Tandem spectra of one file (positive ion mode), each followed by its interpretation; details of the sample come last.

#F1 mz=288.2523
69.0704 = 22 [C5H9+]
95.0858 = 72 [C7H11+ (loss of C9H23NO3)]
107.0856 = 33 [C8H11+ (loss of C8H23NO3)]
109.1012 = 48 [C8H13+ (loss of C8H21NO3)]
121.1009 = 23 [C9H13+ (loss of C7H21NO3)]
131.0853 = 36 [C10H11+ (loss of C6H23NO3)]
133.1011 = 22 [C10H13+ (loss of C6H21NO3)]
135.1165 = 100 [C10H15+ (loss of C6H19NO3)]
153.1268 = 30 [C10H17O+ (loss of C6H17NO2)]
195.1167 = 20
-> Likely formula C16H30O3 ([M+NH4]+, ion C16H34NO3+). Confidence 0.84. Elutes at 9.1 min.
Candidates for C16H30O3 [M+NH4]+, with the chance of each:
- 0.17 7-(2-hydroxyethoxy)-2,4,7,9-tetramethyldec-5-yn-4-ol, CC(C)CC(C)(O)C#CC(C)(CC(C)C)OCCO
- 0.83 something else

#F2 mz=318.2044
95.0857 = 12 [C7H11+]
109.1013 = 30 [C8H13+]
147.1163 = 5 [C11H15+ (loss of C8H13NO3)]
149.0961 = 6 [C10H13O+ (loss of C9H15NO2)]
157.0490 = 4
197.1327 = 4 [C15H17+ (loss of C4H11NO3)]
253.1954 = 9
255.1735 = 100 [C18H23O+ (loss of CH5NO2)]
256.1778 = 6
271.2051 = 6
-> Likely formula C19H24O3 ([M+NH4]+, ion C19H28NO3+). Confidence 0.79. Elutes at 9.1 min.
Candidates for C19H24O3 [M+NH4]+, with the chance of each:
- 0.22 Angustanoic acid G, CC(=O)c1ccc2c(c1)CCC1C(C)(C(=O)O)CCCC21C
- 0.78 something else

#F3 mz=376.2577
95.0858 = 2 [C7H11+]
135.1166 = 2 [C10H15+]
209.1279 = 3 [C11H17N2O2+ (loss of C10H17NO)]
292.2017 = 4 [C16H26N3O2+ (*Nc1cc(NC(=O)C(C)(C)C)cc(NC(=O)C(C)(C)C)c1)]
293.1844 = 8 [C16H25N2O3+ (loss of C5H9N)]
302.1852 = 12 [C17H24N3O2+ (loss of C4H10O)]
303.1870 = 2
316.0699 = 3
358.2473 = 3 [C21H32N3O2+ (loss of H2O)]
376.2578 = 100 [precursor]
-> Likely CC(C)(C)C(=O)Nc1cc(NC(=O)C(C)(C)C)cc(NC(=O)C(C)(C)C)c1 (C21H33N3O3, [M+H]+). Confidence 0.74. Elutes at 9.1 min.
Candidates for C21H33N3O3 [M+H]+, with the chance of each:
- 0.74 CC(C)(C)C(=O)Nc1cc(NC(=O)C(C)(C)C)cc(NC(=O)C(C)(C)C)c1
- 0.26 something else

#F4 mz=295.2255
67.0548 = 21 [C5H7+]
81.0703 = 27 [C6H9+]
93.0702 = 22 [C7H9+]
95.0856 = 23 [C7H11+]
115.0390 = 19 [C5H7O3+ (loss of C13H24)]
149.0233 = 20
157.0490 = 100
158.0519 = 20
277.2152 = 26 [C18H29O2+ (loss of H2O)]
279.1575 = 23
-> Ion formula probably C18H31O3+. Confidence 0.80. Elutes at 9.1 min.

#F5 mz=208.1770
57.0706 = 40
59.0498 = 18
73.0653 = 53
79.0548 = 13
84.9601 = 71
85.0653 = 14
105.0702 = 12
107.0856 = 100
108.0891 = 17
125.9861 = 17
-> Ion formula C14H23O+; adduct and structure open. What was isolated is the M+1 isotope of that ion. Confidence 0.98. Elutes at 9.2 min.

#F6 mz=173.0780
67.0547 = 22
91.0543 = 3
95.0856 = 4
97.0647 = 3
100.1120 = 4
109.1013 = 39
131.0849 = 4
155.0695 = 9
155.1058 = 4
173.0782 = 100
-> Ion formula probably C6H14NaO4+. Elutes at 9.2 min.

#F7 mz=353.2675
81.0703 = 100 [C6H9+]
95.0857 = 87 [C7H11+]
107.0859 = 56 [C8H11+]
109.1012 = 63 [C8H13+]
121.1012 = 65 [C9H13+]
173.1320 = 59 [C13H17+ (loss of C8H20O4)]
201.1636 = 63
243.2097 = 61 [C18H27+ (loss of C3H10O4)]
261.2209 = 70 [C18H29O+ (loss of C3H8O3)]
271.2047 = 66 [C19H27O+ (loss of C2H10O3)]
-> Probably MG 18:3, C21H36O4, as [M+H]+. Confidence 0.76. Elutes at 9.2 min.

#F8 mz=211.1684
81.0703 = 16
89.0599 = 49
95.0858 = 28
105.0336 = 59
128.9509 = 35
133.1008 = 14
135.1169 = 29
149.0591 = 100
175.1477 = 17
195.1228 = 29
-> Likely formula C13H22O2 ([M+H]+, ion C13H23O2+). Elutes at 9.2 min.

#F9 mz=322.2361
85.0651 = 97 [C5H9O+]
133.0643 = 49 [C9H9O+ (loss of C10H23NO2)]
133.1007 = 100 [C10H13+ (loss of C9H19NO3)]
183.1175 = 36
185.1320 = 43
209.1318 = 67 [C16H17+ (loss of C3H15NO3)]
225.1627 = 75 [C17H21+ (loss of C2H11NO3)]
227.1793 = 39 [C17H23+ (loss of C2H9NO3)]
251.1788 = 73 [C19H23+ (loss of H9NO3)]
269.1888 = 64 [C19H25O+ (loss of 2 H2O + NH3)]
-> Ion formula probably C19H32NO3+. Confidence 0.73. Elutes at 9.2 min.

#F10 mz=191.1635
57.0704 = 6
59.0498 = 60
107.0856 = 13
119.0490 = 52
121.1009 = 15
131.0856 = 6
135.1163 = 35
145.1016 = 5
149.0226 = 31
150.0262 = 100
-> Ion formula probably C10H23O3+. Much of the strong signal is not assigned to this ion. Elutes at 9.2 min.

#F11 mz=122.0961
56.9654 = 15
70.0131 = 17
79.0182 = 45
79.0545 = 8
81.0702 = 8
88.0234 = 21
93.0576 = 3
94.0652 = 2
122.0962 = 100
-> Ion formula C8H12N+; adduct and structure open. A better scan would help confirm this. Elutes at 9.2 min.

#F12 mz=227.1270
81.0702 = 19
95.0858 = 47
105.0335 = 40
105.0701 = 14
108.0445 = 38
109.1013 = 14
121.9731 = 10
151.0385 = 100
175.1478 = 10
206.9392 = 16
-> Ion formula probably C12H19O4+. Much of the strong signal is not assigned to this ion. Elutes at 9.3 min.

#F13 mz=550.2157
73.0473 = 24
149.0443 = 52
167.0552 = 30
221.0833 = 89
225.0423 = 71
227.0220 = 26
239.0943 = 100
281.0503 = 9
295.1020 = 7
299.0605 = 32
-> Likely siloxane background ion. Confidence 0.95. Elutes at 9.3 min.

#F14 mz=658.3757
97.1012 = 6 [C7H13+]
125.0961 = 15 [C8H13O+]
135.1171 = 6 [C10H15+]
163.1117 = 14 [C11H15O+]
171.1012 = 32 [C9H15O3+]
189.1121 = 14 [C9H17O4+]
209.1172 = 19 [C12H17O3+]
227.1272 = 100 [C12H19O4+]
397.2206 = 18 [C21H33O7+]
453.2477 = 5 [C24H37O8+]
-> Likely formula C33H52O12 ([M+NH4]+, ion C33H56NO12+). Confidence 0.75. Elutes at 9.3 min.

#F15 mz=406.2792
57.0705 = 22 [C4H9+]
97.1016 = 11 [C7H13+]
125.0963 = 33 [C8H13O+]
127.1112 = 7 [C8H15O+]
171.1013 = 51 [C9H15O3+]
189.1118 = 35 [C9H17O4+]
201.1480 = 100 [C11H21O3+]
227.1272 = 76
245.1371 = 59 [C12H21O5+ (loss of C8H19NO2)]
371.2410 = 35 [C20H35O6+ (loss of H2O + NH3)]
-> Ion formula probably C20H40NO7+. Elutes at 9.3 min.

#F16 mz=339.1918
69.0705 = 13 [C5H9+]
107.0858 = 27 [C8H11+]
133.1010 = 26 [C10H13+]
153.0910 = 13 [C9H13O2+ (loss of C11H15NaO)]
159.1164 = 13 [C12H15+ (loss of C8H13NaO3)]
171.1172 = 14 [C13H15+ (loss of C7H13NaO3)]
211.1482 = 30 [C16H19+ (loss of C4H9NaO3)]
253.1945 = 100 [C19H25+ (loss of CH3NaO3)]
259.1698 = 25 [C17H23O2+ (loss of C3H5NaO)]
321.1825 = 25 [C20H26NaO2+ (loss of H2O)]
-> Ion formula probably C20H28NaO3+. Confidence 0.70. Elutes at 9.3 min.
Candidates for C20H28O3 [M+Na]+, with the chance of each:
- 0.11 CC(C)c1ccc2c(c1)C(O)CC1C(C)(C(=O)O)CCCC21C
- 0.89 something else

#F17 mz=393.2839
149.0230 = 32 [C8H5O3+]
150.0267 = 5
376.2576 = 100 [C21H34N3O3+ (loss of NH3)]
377.2614 = 14
-> Ion formula probably C21H37N4O3+. Confidence 0.64. Elutes at 9.3 min.
Candidates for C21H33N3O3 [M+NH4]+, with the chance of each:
- 0.25 CC(C)(C)C(=O)Nc1cc(NC(=O)C(C)(C)C)cc(NC(=O)C(C)(C)C)c1
- 0.75 something else

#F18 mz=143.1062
55.0549 = 36 [C4H7+ (loss of C4H8O2)]
69.0453 = 31
70.0131 = 36
71.0497 = 41 [C4H7O+ (loss of C4H8O)]
79.0183 = 100
83.0859 = 28 [C6H11+ (loss of C2H4O2)]
85.0651 = 30 [C5H9O+ (loss of C3H6O)]
88.0235 = 39
97.1014 = 68 [C7H13+ (loss of CH2O2)]
143.1064 = 33 [precursor]
-> Likely formula C8H14O2 ([M+H]+, ion C8H15O2+). Confidence 0.83. Elutes at 9.3 min.

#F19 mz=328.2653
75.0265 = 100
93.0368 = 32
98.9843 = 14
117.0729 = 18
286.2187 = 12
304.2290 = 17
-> Mass differences fit C3H6 to 286.2187. Candidate ion formulas, none certain: C19H38NOS+ 0.48. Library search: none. Elutes at 9.3 min.

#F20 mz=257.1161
91.0544 = 24 [C7H7+ (loss of C9H10O3)]
105.0337 = 27 [C7H5O+ (loss of C9H12O2)]
105.0701 = 25 [C8H9+ (loss of C8H8O3)]
111.0442 = 11 [C6H7O2+ (loss of C10H10O)]
131.0490 = 48 [C9H7O+ (loss of C7H10O2)]
133.0645 = 52 [C9H9O+ (loss of C7H8O2)]
153.0178 = 65
163.0755 = 30 [C10H11O2+ (loss of C6H6O)]
211.1484 = 9
257.1168 = 100 [precursor]
-> Likely formula C16H16O3 ([M+H]+, ion C16H17O3+). Confidence 0.94. Elutes at 9.3 min.
Candidates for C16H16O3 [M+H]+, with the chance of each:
- 0.19 COc1cc(C2Oc3ccccc3C2C)ccc1O
- 0.08 4-[(E)-3-(4-hydroxyphenyl)prop-2-enyl]-2-methoxyphenol, COc1cc(CC=Cc2ccc(O)cc2)ccc1O
- 0.73 something else

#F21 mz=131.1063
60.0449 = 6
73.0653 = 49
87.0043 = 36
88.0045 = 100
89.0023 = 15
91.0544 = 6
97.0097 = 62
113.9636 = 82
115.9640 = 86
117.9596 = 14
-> Likely formula C7H14O2 ([M+H]+, ion C7H15O2+). Much of the strong signal is not assigned to this ion. Elutes at 9.3 min.

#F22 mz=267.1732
59.0498 = 7 [C3H7O+]
98.9844 = 48
105.0701 = 6 [C8H9+ (loss of C11H14O)]
155.0859 = 12 [C12H11+ (loss of C7H12O)]
159.0805 = 12 [C11H11O+ (loss of C8H12)]
207.1174 = 8 [C16H15+ (loss of C3H8O)]
224.1195 = 8
225.1265 = 100 [C16H17O+ (loss of C3H6)]
226.1306 = 6
267.1733 = 52 [precursor]
-> Likely formula C19H22O ([M+H]+, ion C19H23O+). Confidence 0.74. Elutes at 9.4 min.

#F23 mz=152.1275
59.0498 = 21 [C3H7O+ (loss of C3H11NO2)]
73.0653 = 100 [C4H9O+ (loss of C2H9NO2)]
88.0046 = 8
89.0600 = 51 [C4H9O2+ (loss of C2H9NO)]
93.0701 = 6
107.0855 = 8
111.0443 = 6
115.9641 = 7
117.0908 = 16 [C6H13O2+ (loss of H2O + NH3)]
135.1012 = 40 [C6H15O3+ (loss of NH3)]
-> [M+NH4]+ of C6H14O3; a weak lead is 2-(2-Ethoxyethoxy)ethanol, CCOCCOCCO or something close to it. Likely class: Organooxygen compounds. Confidence 0.51. Elutes at 9.4 min.
Candidates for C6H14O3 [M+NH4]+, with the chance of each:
- 0.49 2-(2-Ethoxyethoxy)ethanol, CCOCCOCCO
- 0.51 something else

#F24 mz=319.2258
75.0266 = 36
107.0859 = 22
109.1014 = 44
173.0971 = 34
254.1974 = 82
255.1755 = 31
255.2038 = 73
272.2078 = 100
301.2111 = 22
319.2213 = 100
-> Likely formula C20H30O3 ([M+H]+, ion C20H31O3+). Elutes at 9.4 min.

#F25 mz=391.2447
57.0704 = 6 [C4H9+]
74.0969 = 9
75.0265 = 17
114.0913 = 12
117.0731 = 8
149.0230 = 100 [C8H5O3+]
304.2296 = 9
391.2443 = 33 [precursor]
-> Ion formula probably C21H36NaO5+. Confidence 0.53. Elutes at 9.4 min.

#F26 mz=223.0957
73.0653 = 11 [C4H9O+ (loss of C8H6O3)]
149.0229 = 100 [C8H5O3+ (loss of C4H10O)]
150.0262 = 22
177.0540 = 8 [C10H9O3+ (loss of C2H6O)]
-> [M+H]+ of C12H14O4; probably Diethyl phthalate, CCOC(=O)c1ccccc1C(=O)OCC or a near isomer. Confidence 0.71. Elutes at 9.4 min.
Candidates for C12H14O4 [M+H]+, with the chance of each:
- 0.42 Diethyl phthalate, CCOC(=O)c1ccccc1C(=O)OCC
- 0.58 something else

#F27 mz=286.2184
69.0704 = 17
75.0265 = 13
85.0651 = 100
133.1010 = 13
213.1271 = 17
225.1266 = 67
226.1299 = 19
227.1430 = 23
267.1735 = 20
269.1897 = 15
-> Fragments with one fitting formula: 85.0651 C5H9O+, 69.0704 C5H9+. No formula scored well. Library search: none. Elutes at 9.4 min.

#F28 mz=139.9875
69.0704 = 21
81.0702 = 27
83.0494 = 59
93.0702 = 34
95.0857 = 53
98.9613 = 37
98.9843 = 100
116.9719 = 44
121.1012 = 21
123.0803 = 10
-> No formula scored well. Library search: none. Elutes at 9.5 min.

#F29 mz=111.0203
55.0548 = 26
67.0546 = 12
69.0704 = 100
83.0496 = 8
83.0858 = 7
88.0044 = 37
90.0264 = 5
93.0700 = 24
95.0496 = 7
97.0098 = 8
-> Ion formula probably C4H8KO+. This ion alone may not settle the call. Much of the strong signal is not assigned to this ion. Elutes at 9.5 min.

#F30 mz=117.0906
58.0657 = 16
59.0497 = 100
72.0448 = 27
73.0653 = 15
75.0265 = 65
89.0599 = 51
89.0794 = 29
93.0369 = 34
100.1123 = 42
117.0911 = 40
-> Ion formula probably C6H13O2+. Much of the strong signal is not assigned to this ion. Elutes at 9.5 min.

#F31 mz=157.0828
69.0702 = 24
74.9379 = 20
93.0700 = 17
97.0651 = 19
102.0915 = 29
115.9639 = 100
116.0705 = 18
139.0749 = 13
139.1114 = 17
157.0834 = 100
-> Ion formula probably C6H14NaO3+. This ion alone may not settle the call. Much of the strong signal is not assigned to this ion. Elutes at 9.5 min.

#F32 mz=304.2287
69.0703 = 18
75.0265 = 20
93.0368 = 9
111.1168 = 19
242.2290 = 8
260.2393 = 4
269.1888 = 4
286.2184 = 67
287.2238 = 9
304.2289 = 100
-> Mass differences fit H2O to 286.2184. Candidate ion formulas, none certain: C16H34NO2S+ 0.56. If right, neutral C16H33NO2S, [M+H]+. Under C16H34NO2S+: main product ions: 286.2184 C16H32NOS+, 260.2393 C15H34NS+, 111.1168 C8H15+, 93.0368 C3H9OS+, 75.0265 C3H7S+, 69.0703 C5H9+. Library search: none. Elutes at 9.5 min.

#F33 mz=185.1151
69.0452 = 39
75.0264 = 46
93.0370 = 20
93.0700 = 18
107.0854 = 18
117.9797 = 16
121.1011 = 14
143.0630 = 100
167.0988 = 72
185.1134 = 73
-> Fragments with one fitting formula: 121.1011 C9H13+. No formula scored well. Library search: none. Elutes at 9.5 min.

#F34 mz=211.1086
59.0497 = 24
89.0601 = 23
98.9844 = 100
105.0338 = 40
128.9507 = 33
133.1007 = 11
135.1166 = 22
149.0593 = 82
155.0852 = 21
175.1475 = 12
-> Likely formula C8H19O4P ([M+H]+, ion C8H20O4P+). Much of the strong signal is not assigned to this ion. Elutes at 9.5 min.

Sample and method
Organisms in the study include: Bacteria, Fungi
Mass spectrometer: Q Exactive Plus
Run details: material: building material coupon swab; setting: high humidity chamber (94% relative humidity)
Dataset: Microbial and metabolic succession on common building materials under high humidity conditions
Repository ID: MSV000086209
